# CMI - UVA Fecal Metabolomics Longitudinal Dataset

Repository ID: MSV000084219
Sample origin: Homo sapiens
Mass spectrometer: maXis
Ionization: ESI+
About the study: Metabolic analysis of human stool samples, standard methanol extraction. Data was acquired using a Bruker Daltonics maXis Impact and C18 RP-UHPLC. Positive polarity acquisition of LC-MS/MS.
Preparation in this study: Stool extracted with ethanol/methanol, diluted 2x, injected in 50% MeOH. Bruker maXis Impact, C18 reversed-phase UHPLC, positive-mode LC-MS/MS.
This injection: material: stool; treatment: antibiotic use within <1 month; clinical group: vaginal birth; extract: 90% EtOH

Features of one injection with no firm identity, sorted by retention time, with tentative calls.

{"SpectrumId": 1, "Pepmass": 315.1223, "RetentionTimeS": 436, "msms": [[95.046, 5], [102.061, 4], [105.033, 48, "C7H5O+"], [128.983, 4], [139.148, 5], [149.060, 100, "C9H9O2+"], [151.947, 6], [174.987, 4], [183.066, 5, "C9H11O4+"], [185.006, 5], [191.003, 5], [203.033, 6, "C11H7O4+"], [213.104, 4], [220.022, 5], [235.867, 5], [240.240, 5], [245.068, 5], [257.242, 8], [267.036, 10], [275.260, 9], [285.264, 4], [287.040, 4], [313.345, 5]]}
Tentatively Diethylene glycol dibenzoate, O=C(OCCOCCOC(=O)c1ccccc1)c1ccccc1 (C18H18O5, [M+H]+).
Possible structures for C18H18O5 [M+H]+ (probability): Diethylene glycol dibenzoate, O=C(OCCOCCOC(=O)c1ccccc1)c1ccccc1, p=59%; none of these, p=41%

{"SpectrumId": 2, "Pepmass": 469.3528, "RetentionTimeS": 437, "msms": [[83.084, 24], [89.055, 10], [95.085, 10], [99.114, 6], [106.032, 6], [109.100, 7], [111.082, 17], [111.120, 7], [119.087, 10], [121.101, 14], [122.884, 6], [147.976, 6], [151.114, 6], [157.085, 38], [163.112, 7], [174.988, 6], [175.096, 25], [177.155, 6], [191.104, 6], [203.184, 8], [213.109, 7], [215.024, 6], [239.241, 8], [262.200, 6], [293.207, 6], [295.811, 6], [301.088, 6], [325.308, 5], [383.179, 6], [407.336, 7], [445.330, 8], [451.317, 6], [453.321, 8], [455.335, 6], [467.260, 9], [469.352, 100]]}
Best ion formula, uncertain: C27H49O6+.

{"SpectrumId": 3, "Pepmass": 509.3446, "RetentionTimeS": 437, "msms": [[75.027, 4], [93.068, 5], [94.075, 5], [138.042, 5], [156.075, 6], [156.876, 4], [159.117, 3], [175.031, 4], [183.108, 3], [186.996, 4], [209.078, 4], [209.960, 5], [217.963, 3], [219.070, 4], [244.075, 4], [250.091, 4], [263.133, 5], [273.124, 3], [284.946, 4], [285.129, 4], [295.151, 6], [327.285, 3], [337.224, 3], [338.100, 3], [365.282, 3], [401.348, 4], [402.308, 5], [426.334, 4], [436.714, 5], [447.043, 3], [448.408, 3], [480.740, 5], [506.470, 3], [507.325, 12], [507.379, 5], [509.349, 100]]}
Low-mass fragments fit 159.117 C12H15+. No confident formula. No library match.

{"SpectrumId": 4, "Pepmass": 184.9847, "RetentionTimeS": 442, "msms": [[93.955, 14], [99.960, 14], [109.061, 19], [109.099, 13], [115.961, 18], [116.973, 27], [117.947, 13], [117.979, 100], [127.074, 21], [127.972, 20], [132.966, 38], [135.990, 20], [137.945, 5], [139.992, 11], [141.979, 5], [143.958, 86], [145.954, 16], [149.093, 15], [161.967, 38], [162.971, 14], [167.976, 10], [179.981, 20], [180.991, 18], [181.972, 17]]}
Reads as inorganic or metal-containing ion.

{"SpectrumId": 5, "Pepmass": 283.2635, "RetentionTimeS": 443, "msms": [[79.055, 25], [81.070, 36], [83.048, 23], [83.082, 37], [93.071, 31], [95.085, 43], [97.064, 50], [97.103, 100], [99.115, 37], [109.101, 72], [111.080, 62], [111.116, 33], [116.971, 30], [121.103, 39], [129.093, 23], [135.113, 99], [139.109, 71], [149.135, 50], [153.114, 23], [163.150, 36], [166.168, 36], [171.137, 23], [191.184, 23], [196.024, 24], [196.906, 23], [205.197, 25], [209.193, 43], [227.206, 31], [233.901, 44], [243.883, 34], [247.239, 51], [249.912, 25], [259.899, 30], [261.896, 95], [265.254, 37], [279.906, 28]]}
The ion is C18H35O2+. Much of the strong signal is not assigned to this ion.

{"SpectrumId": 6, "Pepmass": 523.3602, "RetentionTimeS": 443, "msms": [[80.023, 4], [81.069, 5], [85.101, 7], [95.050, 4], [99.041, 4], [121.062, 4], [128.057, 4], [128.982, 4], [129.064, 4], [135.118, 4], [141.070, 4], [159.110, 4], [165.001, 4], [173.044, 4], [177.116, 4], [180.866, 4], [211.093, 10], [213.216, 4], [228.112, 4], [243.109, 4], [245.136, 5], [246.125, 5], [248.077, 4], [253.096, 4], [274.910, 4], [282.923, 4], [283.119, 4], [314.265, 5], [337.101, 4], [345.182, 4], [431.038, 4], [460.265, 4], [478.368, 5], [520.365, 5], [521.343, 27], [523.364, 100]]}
Low-mass fragments fit 141.070 C11H9+, 135.118 C10H15+, 95.050 C6H7O+, 85.101 C6H13+. No confident formula. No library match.

{"SpectrumId": 7, "Pepmass": 501.3786, "RetentionTimeS": 443, "msms": [[80.947, 6], [83.085, 10, "C6H11+"], [97.975, 8], [101.061, 7], [105.033, 7, "C7H5O+"], [109.099, 9], [116.968, 6], [123.038, 12], [123.084, 6], [125.096, 22, "C8H13O+"], [126.101, 8], [135.080, 8, "C9H11O+"], [137.133, 9, "C10H17+"], [151.073, 9], [171.102, 18], [187.088, 6], [187.115, 6], [189.113, 20, "C9H17O4+"], [190.114, 8], [191.114, 7], [198.119, 6], [222.128, 8], [227.127, 40, "C12H19O4+"], [239.241, 15], [243.132, 8], [245.140, 59], [246.141, 16], [313.272, 100, "C19H37O3+"], [314.279, 15], [370.238, 7], [416.231, 6], [481.340, 6], [483.376, 33], [484.366, 16], [498.257, 6], [499.336, 8]]}
Best ion formula, uncertain: C28H53O7+.

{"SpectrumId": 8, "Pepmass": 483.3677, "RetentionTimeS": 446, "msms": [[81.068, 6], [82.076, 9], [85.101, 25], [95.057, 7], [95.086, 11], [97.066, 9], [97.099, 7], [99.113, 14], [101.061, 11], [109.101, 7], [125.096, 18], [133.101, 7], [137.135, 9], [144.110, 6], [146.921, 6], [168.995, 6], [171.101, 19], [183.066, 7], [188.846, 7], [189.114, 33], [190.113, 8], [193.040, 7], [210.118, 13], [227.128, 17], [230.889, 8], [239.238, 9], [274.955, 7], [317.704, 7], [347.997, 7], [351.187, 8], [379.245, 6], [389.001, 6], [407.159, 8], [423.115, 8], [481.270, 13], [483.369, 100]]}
The ion is C28H51O6+. Another ion of the same compound would help confirm this.

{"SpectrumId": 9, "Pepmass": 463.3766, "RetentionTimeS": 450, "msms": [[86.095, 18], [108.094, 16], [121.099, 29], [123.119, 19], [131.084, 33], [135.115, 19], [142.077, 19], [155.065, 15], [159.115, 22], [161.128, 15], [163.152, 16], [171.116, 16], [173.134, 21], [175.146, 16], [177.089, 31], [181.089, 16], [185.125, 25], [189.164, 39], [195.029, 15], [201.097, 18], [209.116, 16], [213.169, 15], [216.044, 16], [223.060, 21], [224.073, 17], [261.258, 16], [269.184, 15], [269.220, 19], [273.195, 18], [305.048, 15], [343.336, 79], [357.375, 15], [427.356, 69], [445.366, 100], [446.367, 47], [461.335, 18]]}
Precursor loses H2O to 445.366, 2 H2O to 427.356. Low-mass fragments fit 171.116 C13H15+, 86.095 C5H12N+. Often a marker: 86.095 (leucine or isoleucine immonium); isomers are possible. No confident formula. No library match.

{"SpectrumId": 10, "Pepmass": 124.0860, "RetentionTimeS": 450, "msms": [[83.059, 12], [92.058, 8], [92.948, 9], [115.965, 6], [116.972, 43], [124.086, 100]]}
Reads as inorganic or metal-containing ion. This scan alone may not settle the call.

{"SpectrumId": 11, "Pepmass": 343.1543, "RetentionTimeS": 456, "msms": [[79.022, 7], [83.088, 5], [95.083, 4], [99.043, 5, "C5H7O2+"], [105.033, 64, "C7H5O+"], [106.036, 6], [135.098, 5], [135.116, 5, "C10H15+"], [141.072, 4], [163.050, 11], [163.075, 100, "C10H11O2+"], [164.083, 11, "C10H12O2+•"], [165.976, 7], [177.084, 6], [181.080, 5], [213.110, 7], [245.155, 4], [256.885, 4], [261.177, 6], [261.870, 5], [276.830, 5], [280.930, 7], [285.307, 5], [331.072, 4], [341.160, 6], [341.194, 7], [341.263, 10]]}
[M+H]+ of C20H22O5; a weak lead is Di(propylene glycol) dibenzoate, CC(COCC(C)OC(=O)c1ccccc1)OC(=O)c1ccccc1 or something close to it.
Possible structures for C20H22O5 [M+H]+ (probability): Di(propylene glycol) dibenzoate, CC(COCC(C)OC(=O)c1ccccc1)OC(=O)c1ccccc1, p=41%; 2-(2-benzoyloxypropoxy)propyl benzoate, CC(COC(=O)c1ccccc1)OCC(C)OC(=O)c1ccccc1, p=22%; 3-(3-benzoyloxypropoxy)propyl benzoate, O=C(OCCCOCCCOC(=O)c1ccccc1)c1ccccc1, p=11%; none of these, p=26%

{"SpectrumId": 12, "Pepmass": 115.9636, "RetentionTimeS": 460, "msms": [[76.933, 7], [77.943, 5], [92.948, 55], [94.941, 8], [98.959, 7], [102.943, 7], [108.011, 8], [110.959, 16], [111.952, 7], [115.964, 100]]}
Reads as inorganic or metal-containing ion.

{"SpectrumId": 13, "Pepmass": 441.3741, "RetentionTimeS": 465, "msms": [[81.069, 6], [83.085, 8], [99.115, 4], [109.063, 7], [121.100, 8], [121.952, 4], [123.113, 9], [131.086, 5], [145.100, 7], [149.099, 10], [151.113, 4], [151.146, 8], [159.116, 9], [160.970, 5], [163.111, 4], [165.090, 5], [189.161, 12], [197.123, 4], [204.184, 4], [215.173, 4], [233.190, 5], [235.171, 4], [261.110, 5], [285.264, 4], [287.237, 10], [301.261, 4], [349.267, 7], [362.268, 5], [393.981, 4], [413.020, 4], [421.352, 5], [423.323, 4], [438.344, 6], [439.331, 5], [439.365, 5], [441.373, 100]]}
Best ion formula, uncertain: C30H49O2+.

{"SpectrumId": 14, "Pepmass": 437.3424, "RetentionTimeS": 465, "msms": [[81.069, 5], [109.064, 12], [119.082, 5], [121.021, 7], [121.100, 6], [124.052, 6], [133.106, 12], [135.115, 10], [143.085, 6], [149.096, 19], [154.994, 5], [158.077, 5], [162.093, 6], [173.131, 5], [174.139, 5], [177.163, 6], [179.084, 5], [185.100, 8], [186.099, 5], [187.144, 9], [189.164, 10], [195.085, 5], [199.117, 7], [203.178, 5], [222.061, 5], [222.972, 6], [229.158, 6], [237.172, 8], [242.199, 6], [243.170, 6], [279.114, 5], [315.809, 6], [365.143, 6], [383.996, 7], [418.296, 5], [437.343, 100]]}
Best ion formula, uncertain: C30H45O2+.

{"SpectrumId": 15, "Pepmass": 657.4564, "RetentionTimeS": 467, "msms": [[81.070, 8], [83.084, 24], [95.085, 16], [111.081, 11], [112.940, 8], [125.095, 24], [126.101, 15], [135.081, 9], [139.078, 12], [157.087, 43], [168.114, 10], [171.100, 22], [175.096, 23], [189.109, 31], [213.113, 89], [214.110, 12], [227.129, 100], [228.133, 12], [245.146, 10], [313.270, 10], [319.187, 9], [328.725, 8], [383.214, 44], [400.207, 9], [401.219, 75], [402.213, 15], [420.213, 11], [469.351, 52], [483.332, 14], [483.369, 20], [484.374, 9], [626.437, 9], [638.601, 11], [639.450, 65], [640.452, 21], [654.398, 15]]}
The ion is C36H65O10+. This scan alone may not settle the call.

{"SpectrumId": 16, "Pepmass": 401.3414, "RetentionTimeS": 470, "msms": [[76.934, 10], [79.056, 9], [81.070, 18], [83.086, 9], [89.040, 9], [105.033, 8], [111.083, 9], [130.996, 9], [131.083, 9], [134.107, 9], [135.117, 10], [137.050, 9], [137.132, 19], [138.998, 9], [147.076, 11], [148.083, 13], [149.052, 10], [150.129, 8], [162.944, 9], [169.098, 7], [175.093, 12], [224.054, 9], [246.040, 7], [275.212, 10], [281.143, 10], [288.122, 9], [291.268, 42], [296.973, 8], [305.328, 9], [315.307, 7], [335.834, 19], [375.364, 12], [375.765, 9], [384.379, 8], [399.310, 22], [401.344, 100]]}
Low-mass fragments fit 137.132 C10H17+, 135.117 C10H15+, 83.086 C6H11+, 81.070 C6H9+. No confident formula. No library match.
